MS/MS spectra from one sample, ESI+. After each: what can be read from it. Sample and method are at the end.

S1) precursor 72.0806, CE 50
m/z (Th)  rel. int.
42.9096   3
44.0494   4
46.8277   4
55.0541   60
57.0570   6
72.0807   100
Ion formula C4H10N+; adduct and structure open. Observed at 6.7 min.
Peak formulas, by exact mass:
- 72.0807 = precursor
- 55.0541 = C4H7+ loss of NH3
- 44.0494 = C2H6N+ loss of C2H4

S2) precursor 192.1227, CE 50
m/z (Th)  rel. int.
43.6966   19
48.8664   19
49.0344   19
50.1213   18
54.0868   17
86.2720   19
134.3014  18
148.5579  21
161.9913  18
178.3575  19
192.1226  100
Ion formula C8H18NO4+; adduct and structure open. This scan alone may not settle the call. Some main peaks are unassigned, so the spectrum may be mixed. Observed at 6.7 min.

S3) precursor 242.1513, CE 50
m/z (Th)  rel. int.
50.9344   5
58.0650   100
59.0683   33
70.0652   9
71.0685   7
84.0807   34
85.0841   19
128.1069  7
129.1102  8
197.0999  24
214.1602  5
Small ions: 128.1069 C7H14NO+, 84.0807 C5H10N+, 70.0652 C4H8N+, 58.0650 C3H8N+. The spectrum may be mixed. Observed at 6.7 min.

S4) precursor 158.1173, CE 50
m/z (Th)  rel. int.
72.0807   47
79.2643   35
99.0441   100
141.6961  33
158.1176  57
C8H16NO2+; most likely C8H15NO2 as [M+H]+. No structure assigned. Observed at 6.7 min.
Peak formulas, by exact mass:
- 158.1176 = precursor
- 99.0441 = C5H7O2+ loss of C3H9N
- 72.0807 = C4H10N+ loss of C4H6O2

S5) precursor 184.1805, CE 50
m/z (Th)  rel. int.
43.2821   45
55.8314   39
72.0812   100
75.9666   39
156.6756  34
Ion formula C10H22N3+; adduct and structure open. This scan alone may not settle the call. Some main peaks are unassigned, so the spectrum may be mixed. Observed at 6.7 min.

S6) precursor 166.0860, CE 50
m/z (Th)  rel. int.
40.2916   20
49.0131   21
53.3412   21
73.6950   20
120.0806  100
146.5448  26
Ion formula C9H12NO2+; adduct and structure open. This scan alone may not settle the call. Some main peaks are unassigned, so the spectrum may be mixed. Observed at 6.7 min.

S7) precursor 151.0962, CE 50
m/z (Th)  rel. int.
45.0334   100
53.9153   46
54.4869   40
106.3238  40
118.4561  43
C6H15O4+; most likely C6H14O4 as [M+H]+. No structure assigned. Some main peaks are unassigned, so the spectrum may be mixed. Observed at 6.7 min.

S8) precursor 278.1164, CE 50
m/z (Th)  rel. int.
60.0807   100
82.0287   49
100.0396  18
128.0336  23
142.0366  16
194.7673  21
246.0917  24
Tentative composition C10H20N3O4S+. This scan alone may not settle the call. Observed at 6.8 min.
Peak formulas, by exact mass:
- 142.0366 = C5H6N2O3+•
- 128.0336 = C5H6NO3+ loss of C5H14N2OS
- 100.0396 = C4H6NO2+ loss of C6H14N2O2S
- 82.0287 = C4H4NO+ loss of C6H16N2O3S
- 60.0807 = C3H10N+

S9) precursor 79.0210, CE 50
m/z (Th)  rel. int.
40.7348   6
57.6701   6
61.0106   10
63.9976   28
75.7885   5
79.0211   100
Dimethyl sulfoxide, C[S+](C)[O-]; C2H6OS, [M+H]+. No standard was run. Observed at 6.8 min.
Peak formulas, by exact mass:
- 79.0211 = precursor
- 61.0106 = C2H5S+ loss of H2O
Candidates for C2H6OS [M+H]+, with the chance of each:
- Dimethyl sulfoxide, C[S+](C)[O-] (0.90)
- not listed (0.10)

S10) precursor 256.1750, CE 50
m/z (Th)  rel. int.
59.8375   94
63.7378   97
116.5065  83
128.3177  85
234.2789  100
Tentative composition C10H26NO6+. Another ion of the same compound would help confirm this. Some main peaks are unassigned, so the spectrum may be mixed. Observed at 6.8 min.

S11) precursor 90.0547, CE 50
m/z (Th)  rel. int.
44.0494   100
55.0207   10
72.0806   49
C3H8NO2+; most likely C3H7NO2 as [M+H]+. No structure assigned. Observed at 6.8 min.
Peak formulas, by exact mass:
- 44.0494 = C2H6N+ loss of CH2O2
Candidates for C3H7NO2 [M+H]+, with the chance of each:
- Alanine, CC(N)C(=O)O (0.30)
- Sarcosine, CNCC(=O)O (0.04)
- beta-Alanine, NCCC(=O)O (0.03)
- not listed (0.63)

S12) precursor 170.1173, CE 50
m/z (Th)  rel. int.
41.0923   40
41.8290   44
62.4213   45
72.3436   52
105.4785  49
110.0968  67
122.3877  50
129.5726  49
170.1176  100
Ion formula C9H16NO2+; adduct and structure open. This scan alone may not settle the call. Some main peaks are unassigned, so the spectrum may be mixed. Observed at 6.8 min.

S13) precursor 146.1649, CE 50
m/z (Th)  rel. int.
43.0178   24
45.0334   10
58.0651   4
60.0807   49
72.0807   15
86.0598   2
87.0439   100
Ion formula C7H20N3+; adduct and structure open. The spectrum may be mixed. Observed at 6.8 min.

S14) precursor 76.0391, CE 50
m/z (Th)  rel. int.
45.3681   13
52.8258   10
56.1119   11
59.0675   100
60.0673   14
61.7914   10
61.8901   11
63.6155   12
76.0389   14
Tentative composition C2H6NO2+. The spectrum may be mixed. Observed at 6.8 min.

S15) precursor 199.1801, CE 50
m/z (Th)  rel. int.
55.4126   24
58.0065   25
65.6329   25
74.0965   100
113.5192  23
C11H23N2O+; most likely C11H22N2O as [M+H]+. No structure assigned. This scan alone may not settle the call. Observed at 6.8 min.
Peak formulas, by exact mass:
- 74.0965 = C4H12N+ loss of C7H11NO
Candidates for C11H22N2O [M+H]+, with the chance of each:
- 3-cyclohexyl-1,1-diethylurea, CCN(CC)C(=O)NC1CCCCC1 (0.21)
- not listed (0.79)

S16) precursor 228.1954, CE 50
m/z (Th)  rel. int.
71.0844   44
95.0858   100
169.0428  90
Ion formula C13H26NO2+; adduct and structure open. The spectrum may be mixed. Observed at 6.8 min.

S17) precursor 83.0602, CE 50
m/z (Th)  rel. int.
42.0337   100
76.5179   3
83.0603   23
Ion formula C4H7N2+; adduct and structure open. This scan alone may not settle the call. Observed at 6.8 min.
Peak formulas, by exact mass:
- 83.0603 = precursor
- 42.0337 = C2H4N+ loss of C2H3N

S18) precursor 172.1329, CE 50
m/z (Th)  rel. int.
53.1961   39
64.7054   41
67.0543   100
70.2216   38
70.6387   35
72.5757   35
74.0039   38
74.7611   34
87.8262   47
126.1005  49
Ion formula C9H18NO2+; adduct and structure open. Some main peaks are unassigned, so the spectrum may be mixed. Observed at 6.8 min.

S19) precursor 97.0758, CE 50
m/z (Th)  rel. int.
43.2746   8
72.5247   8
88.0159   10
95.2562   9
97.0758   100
Ion formula C5H9N2+; adduct and structure open. This scan alone may not settle the call. Observed at 6.8 min.

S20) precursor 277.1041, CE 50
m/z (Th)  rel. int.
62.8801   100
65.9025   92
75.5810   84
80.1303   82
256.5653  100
Ion formula C10H22KO6+; adduct and structure open. Another ion of the same compound would help confirm this. Some main peaks are unassigned, so the spectrum may be mixed. Observed at 6.8 min.

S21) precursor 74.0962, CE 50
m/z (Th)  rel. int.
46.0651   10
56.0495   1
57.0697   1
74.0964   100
Ion formula C4H12N+; adduct and structure open. Observed at 6.8 min.
Peak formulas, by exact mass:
- 74.0964 = precursor
- 57.0697 = C4H9+ loss of NH3
- 46.0651 = C2H8N+ loss of C2H4

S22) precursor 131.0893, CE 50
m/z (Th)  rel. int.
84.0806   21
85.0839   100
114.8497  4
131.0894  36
Ion formula C6H12NO2+; adduct and structure open. What was isolated is the M+1 isotope of that ion. Observed at 6.8 min.

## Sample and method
Mass spectrometer: Thermo Orbitrap Exploris 240
Run type: pooled QC
Run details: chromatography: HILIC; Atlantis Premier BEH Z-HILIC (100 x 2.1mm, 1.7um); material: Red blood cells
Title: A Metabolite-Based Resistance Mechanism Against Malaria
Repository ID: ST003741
